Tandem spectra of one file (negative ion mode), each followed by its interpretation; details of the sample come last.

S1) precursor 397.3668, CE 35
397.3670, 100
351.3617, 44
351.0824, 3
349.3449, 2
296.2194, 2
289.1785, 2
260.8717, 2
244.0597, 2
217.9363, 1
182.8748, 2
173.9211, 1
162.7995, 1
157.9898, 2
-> Tentative composition C25H49O3-. (p = 0.88). RT = 4.6 min.
Peaks: 349.3449 C24H45O- (loss of CH4O2) | 351.3617 C24H47O- (loss of CH2O2) | 397.3670 precursor

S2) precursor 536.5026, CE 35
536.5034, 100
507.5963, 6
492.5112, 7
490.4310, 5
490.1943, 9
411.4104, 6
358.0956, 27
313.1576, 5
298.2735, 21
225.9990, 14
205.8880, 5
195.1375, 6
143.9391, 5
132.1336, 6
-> Tentative composition C34H66NO3-. A better scan would help confirm this. RT = 4.6 min

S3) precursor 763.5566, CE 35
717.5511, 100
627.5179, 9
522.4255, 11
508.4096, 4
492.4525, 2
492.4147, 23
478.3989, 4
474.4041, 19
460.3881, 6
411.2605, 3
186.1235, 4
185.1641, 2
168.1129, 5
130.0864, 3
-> Tentative composition C40H80N2O9P-. A better scan would help confirm this. (p = 0.76). RT = 4.6 min.
Peaks: 474.4041 C31H54O3-• | 492.4147 C27H59NO4P- | 522.4255 C28H61NO5P- | 717.5511 C39H78N2O7P- (loss of CH2O2)

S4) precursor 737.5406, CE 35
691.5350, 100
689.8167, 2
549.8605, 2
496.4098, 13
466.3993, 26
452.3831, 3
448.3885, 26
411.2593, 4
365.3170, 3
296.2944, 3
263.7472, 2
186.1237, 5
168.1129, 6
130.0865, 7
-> Tentative composition C40H73N4O8-. (p = 0.80). RT = 4.6 min.
Peaks: 130.0865 C6H12NO2- | 168.1129 C8H14N3O- | 186.1237 C8H16N3O2- | 411.2593 C20H35N4O5- | 448.3885 C27H50N3O2- | 466.3993 C27H52N3O3- | 496.4098 C28H54N3O4- | 691.5350 C39H71N4O6- (loss of CH2O2)

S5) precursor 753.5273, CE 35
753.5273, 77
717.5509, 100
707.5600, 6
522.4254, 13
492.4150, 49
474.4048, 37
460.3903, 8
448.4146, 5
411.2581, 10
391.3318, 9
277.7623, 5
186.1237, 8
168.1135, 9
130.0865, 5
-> Neutral losses: HCl to 717.5509. RT = 4.6 min

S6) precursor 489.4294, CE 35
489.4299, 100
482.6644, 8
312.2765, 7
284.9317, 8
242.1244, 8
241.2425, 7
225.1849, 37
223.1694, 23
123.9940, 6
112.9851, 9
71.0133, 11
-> Tentative composition C32H57O3-. (p = 0.65). RT = 4.6 min.
Peaks: 71.0133 C3H3O2- | 223.1694 C14H23O2- | 225.1849 C14H25O2- | 489.4299 precursor

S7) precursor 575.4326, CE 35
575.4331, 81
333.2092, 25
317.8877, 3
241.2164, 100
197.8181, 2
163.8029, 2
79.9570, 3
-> Candidate ion formulas, none certain: C34H60N2O3P- (71% of fragment height). RT = 4.6 min

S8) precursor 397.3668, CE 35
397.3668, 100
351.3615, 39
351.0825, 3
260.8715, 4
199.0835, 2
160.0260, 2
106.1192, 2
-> Tentative composition C25H49O3-. (p = 0.88). RT = 4.7 min.
Peaks: 351.3615 C24H47O- (loss of CH2O2) | 397.3668 precursor

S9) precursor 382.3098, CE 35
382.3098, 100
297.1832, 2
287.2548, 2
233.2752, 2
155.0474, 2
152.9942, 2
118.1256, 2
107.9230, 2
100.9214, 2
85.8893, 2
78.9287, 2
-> Tentative composition C26H40NO-. A better scan would help confirm this. RT = 4.7 min

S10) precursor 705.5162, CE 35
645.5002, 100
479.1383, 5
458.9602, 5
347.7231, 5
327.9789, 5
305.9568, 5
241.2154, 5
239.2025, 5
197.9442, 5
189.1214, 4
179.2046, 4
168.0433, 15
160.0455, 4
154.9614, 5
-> Tentative composition C37H74N2O8P-. RT = 4.7 min

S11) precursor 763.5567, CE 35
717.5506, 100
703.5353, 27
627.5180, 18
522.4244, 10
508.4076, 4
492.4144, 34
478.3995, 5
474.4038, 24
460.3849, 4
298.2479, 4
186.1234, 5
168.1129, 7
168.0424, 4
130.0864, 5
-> Tentative composition C40H80N2O9P-. A better scan would help confirm this. (p = 0.76). RT = 4.7 min.
Peaks: 130.0864 C6H12NO2- | 168.0424 C4H11NO4P- | 478.3995 C26H57NO4P- | 492.4144 C31H56O4-• | 703.5353 C38H76N2O7P- (loss of C2H4O2) | 717.5506 C39H78N2O7P- (loss of CH2O2)

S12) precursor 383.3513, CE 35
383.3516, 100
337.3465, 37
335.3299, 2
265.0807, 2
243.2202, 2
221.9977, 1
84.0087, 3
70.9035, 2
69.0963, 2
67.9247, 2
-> Tentative composition C24H47O3-. A better scan would help confirm this. (p = 0.90). RT = 4.7 min.
Peaks: 335.3299 C23H43O- (loss of CH4O2) | 337.3465 C23H45O- (loss of CH2O2) | 383.3516 precursor

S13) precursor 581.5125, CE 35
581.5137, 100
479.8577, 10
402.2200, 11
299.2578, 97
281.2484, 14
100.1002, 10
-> Likely formula C36H70O5 ([M-H]-, ion C36H69O5-). (p = 0.90). RT = 4.7 min.
Candidates for C36H70O5 [M-H]-, with the chance of each: 26% 12-(12-hydroxyoctadecanoyloxy)octadecanoic acid, CCCCCCC(O)CCCCCCCCCCC(=O)OC(CCCCCC)CCCCCCCCCCC(=O)O | 25% 12-(7-hydroxyoctadecanoyloxy)octadecanoic acid, CCCCCCCCCCCC(O)CCCCCC(=O)OC(CCCCCC)CCCCCCCCCCC(=O)O | 10% 4-(12-hydroxyoctadecanoyloxy)octadecanoic acid, CCCCCCCCCCCCCCC(CCC(=O)O)OC(=O)CCCCCCCCCCC(O)CCCCCC | 8% 2-(12-hydroxyoctadecanoyloxy)octadecanoic acid, CCCCCCCCCCCCCCCCC(OC(=O)CCCCCCCCCCC(O)CCCCCC)C(=O)O | 3% 2-(18-hydroxyoctadecanoyloxy)octadecanoic acid, CCCCCCCCCCCCCCCCC(OC(=O)CCCCCCCCCCCCCCCCCO)C(=O)O | 28% other
Peaks: 299.2578 C18H35O3- | 581.5137 precursor

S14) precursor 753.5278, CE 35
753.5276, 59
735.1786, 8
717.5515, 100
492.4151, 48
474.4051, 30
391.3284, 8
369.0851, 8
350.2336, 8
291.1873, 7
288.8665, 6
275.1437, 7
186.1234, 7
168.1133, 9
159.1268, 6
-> Neutral losses: HCl to 717.5515. RT = 4.7 min

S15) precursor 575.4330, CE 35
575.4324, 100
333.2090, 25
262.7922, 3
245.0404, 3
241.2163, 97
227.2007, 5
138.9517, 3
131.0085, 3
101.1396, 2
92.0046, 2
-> Candidate ion formulas, none certain: C32H63O6S- (64% of fragment height). RT = 4.7 min

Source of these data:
Source: Homo sapiens
Acquired on: Obitrap ID-X Tribrid
Run details: time: 872 days post-mortem; method: HILIC, negative ESI, metabolomics; clinical group: deceased body donor; material: tibial bone; decomposition stage: Skeletonised
Study: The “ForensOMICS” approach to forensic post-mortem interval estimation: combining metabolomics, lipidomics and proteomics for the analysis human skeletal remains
